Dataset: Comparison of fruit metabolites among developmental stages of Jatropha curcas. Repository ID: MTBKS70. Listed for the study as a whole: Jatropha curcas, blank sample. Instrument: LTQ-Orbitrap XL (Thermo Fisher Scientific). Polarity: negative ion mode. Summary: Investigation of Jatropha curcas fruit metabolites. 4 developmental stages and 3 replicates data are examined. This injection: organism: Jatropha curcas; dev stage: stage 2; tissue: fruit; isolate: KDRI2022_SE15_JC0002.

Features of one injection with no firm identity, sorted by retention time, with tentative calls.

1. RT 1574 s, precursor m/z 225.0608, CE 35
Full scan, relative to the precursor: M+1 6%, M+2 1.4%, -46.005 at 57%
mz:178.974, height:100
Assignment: Ion formula probably C7H13O8-. This scan alone may not settle the call. Much of the strong signal is not assigned to this ion.

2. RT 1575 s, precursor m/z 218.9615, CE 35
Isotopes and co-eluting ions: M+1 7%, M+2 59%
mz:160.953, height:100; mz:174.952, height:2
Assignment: [M-H]- of C8H6Cl2O3; best candidate, uncertain: 2,4-Dichlorophenoxyacetic acid, O=C(O)COc1ccc(Cl)cc1Cl. Much of the strong signal is not assigned to this ion.

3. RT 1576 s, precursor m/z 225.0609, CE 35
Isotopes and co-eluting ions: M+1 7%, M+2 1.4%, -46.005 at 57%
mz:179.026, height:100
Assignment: Ion formula probably C7H13O8-. This scan alone may not settle the call. Much of the strong signal is not assigned to this ion.
